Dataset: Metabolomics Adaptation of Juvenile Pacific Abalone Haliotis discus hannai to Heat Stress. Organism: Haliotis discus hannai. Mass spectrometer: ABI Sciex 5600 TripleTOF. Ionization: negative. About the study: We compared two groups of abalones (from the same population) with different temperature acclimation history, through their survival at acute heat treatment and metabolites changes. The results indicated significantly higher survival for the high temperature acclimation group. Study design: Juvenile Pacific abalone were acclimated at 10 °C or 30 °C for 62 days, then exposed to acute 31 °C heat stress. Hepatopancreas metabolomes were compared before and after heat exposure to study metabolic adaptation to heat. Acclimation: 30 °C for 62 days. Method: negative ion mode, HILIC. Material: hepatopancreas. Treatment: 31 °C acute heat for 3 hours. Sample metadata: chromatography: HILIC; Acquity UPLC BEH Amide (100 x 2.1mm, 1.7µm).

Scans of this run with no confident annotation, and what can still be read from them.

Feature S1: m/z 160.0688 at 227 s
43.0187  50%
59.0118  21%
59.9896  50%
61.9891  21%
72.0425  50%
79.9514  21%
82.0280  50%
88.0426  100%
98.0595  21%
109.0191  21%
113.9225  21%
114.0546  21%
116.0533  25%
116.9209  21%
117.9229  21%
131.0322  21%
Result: Not annotated.

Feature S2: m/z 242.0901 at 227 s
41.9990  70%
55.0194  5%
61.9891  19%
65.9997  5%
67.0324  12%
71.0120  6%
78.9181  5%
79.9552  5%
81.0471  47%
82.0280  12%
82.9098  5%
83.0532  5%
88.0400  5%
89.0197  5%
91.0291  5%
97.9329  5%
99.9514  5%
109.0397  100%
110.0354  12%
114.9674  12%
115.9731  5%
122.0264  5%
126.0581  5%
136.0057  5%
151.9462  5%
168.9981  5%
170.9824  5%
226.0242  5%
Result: Candidate ion formulas, none certain: C8H12N5O4-, score 0.11. Small ions: 110.0354 C4H4N3O-, 88.0400 C3H6NO2-, 81.0471 C4H5N2-, 55.0194 C3H3O-.

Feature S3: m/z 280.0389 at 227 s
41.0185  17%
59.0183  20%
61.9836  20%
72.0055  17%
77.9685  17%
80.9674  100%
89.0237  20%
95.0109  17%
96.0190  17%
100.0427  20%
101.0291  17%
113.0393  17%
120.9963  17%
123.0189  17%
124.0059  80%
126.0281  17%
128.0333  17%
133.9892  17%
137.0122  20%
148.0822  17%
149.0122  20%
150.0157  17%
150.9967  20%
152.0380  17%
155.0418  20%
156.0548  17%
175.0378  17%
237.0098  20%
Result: Candidate ion formulas, none certain: C11H10N3O4S-, score 0.50. Neutral losses: C5H7NO3 to 150.9967. Small ions: 100.0427 C4H6NO2-, 89.0237 C3H5O3-. Often a marker: 89.0237 (lactate); isomers are possible.

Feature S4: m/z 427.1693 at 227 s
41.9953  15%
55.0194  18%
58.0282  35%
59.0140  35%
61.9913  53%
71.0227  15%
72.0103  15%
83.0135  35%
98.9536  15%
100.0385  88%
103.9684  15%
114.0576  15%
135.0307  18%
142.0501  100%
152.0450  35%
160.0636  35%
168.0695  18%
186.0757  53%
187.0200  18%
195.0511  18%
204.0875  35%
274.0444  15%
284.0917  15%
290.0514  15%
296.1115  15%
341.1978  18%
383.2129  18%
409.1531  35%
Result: Small ions: 114.0576 C5H8NO2-, 72.0103 C2H2NO2-, 59.0140 C2H3O2-, 55.0194 C3H3O-.

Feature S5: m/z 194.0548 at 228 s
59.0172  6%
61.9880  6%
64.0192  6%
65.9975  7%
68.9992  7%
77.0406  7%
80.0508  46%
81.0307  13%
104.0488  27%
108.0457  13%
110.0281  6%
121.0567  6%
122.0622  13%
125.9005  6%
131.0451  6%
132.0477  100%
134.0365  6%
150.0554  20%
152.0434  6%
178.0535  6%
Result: Candidate ion formulas, none certain: C8H8N3O3-, score 0.23.

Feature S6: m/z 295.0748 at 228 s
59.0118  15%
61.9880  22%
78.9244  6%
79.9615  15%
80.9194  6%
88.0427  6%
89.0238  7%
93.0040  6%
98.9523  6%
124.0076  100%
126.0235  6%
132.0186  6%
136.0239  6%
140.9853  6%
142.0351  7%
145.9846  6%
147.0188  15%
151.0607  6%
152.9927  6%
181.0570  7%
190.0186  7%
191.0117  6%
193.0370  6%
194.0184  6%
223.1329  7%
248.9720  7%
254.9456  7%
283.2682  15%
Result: Small ions: 89.0238 C3H5O3-, 88.0427 C3H6NO2-.

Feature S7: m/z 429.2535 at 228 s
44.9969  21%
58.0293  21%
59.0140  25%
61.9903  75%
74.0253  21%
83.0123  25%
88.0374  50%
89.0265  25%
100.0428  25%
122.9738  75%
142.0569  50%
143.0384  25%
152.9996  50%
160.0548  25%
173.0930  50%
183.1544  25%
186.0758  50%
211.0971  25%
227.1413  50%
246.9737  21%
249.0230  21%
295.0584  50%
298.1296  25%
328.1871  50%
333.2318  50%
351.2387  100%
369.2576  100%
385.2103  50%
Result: Small ions: 100.0428 C4H6NO2-, 74.0253 C2H4NO2-, 59.0140 C2H3O2-, 58.0293 C2H4NO-. Often a marker: 74.0253 (glycinate); isomers are possible.

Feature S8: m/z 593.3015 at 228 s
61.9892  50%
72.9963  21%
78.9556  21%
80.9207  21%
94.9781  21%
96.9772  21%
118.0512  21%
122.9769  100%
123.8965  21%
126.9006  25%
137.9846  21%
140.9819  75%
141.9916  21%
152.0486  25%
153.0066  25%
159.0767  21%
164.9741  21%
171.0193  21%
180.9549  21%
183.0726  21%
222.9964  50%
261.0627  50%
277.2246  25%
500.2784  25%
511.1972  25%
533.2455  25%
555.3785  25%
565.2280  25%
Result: Small ions: 118.0512 C4H8NO3-.

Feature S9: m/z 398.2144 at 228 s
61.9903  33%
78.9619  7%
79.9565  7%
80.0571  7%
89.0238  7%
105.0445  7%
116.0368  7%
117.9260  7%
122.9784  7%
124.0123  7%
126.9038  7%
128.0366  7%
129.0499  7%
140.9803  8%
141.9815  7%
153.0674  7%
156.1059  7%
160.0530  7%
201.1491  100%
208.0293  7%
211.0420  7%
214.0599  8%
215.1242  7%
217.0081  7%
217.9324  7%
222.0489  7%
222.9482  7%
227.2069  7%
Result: Small ions: 156.1059 C8H14NO2-, 89.0238 C3H5O3-.

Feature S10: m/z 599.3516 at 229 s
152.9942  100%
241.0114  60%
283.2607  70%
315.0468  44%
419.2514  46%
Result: Tentative composition C28H56O11P-.

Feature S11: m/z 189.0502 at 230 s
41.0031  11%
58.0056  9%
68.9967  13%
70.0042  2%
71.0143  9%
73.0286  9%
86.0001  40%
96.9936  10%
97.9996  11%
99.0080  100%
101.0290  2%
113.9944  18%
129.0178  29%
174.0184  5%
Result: Small ions: 73.0286 C3H5O2-, 41.0031 C2HO-.

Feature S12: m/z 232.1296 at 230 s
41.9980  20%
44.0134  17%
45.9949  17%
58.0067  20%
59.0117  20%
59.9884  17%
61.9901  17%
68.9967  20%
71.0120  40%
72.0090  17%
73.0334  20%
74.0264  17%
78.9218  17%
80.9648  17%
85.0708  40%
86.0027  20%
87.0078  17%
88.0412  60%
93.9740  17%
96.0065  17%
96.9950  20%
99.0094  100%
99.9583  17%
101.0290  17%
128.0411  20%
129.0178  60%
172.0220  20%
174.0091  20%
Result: Small ions: 88.0412 C3H6NO2-, 87.0078 C3H3O3-, 74.0264 C2H4NO2-, 72.0090 C2H2NO2-. Often a marker: 74.0264 (glycinate); isomers are possible.

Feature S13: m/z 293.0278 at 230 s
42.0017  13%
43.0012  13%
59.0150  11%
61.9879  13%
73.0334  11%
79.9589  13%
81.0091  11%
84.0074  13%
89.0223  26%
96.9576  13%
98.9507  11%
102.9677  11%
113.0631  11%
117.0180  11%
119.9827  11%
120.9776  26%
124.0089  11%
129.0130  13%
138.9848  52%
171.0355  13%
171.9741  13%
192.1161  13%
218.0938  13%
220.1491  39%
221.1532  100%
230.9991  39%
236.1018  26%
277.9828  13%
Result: Small ions: 59.0150 C2H3O2-.

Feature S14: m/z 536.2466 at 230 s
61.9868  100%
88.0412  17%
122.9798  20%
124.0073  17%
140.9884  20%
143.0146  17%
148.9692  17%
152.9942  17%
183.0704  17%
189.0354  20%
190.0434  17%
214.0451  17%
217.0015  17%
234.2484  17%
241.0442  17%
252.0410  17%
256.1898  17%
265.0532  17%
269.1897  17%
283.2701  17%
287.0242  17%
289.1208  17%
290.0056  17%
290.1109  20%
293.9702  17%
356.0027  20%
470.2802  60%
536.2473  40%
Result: Small ions: 88.0412 C3H6NO2-.

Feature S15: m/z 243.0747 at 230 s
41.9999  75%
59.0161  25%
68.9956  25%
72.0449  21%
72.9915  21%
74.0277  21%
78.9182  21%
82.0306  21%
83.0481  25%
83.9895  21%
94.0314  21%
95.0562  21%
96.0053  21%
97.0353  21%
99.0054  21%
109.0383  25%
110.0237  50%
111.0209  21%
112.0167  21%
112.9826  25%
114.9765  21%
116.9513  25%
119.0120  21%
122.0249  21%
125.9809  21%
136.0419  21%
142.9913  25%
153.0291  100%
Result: Small ions: 82.0306 C4H4NO-, 72.0449 C3H6NO-.

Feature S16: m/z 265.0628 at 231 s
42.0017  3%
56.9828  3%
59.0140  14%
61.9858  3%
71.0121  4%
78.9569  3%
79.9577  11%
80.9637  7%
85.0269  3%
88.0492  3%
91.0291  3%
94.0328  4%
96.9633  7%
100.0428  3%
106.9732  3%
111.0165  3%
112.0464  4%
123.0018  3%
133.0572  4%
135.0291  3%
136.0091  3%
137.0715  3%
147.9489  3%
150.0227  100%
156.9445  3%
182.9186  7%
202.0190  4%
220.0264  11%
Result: Candidate ion formulas, none certain: C12H13N2O3S-, score 0.25. Small ions: 59.0140 C2H3O2-.

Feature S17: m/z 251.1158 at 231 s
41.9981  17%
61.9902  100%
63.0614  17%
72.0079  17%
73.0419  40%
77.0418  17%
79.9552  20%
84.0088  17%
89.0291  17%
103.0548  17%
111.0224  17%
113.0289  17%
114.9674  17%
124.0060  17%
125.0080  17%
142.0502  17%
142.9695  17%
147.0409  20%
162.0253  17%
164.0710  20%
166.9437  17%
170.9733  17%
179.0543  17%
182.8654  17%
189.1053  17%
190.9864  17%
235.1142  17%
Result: Small ions: 84.0088 C3H2NO2-, 73.0419 C2H5N2O-.

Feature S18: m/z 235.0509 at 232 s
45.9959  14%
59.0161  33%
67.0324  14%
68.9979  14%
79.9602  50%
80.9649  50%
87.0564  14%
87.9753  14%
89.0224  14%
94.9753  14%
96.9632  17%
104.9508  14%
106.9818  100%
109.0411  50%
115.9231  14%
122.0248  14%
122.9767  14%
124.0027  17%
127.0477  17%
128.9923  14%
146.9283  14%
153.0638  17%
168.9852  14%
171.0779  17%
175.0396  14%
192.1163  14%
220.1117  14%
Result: Small ions: 87.0564 C3H7N2O-, 67.0324 C3H3N2-.

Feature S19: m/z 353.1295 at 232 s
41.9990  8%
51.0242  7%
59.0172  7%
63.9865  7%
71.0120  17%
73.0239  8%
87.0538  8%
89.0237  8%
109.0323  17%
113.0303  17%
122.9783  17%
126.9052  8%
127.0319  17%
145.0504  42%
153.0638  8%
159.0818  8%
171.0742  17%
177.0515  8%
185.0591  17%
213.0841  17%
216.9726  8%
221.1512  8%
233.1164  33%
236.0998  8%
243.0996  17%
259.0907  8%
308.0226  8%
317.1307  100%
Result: Small ions: 89.0237 C3H5O3-.
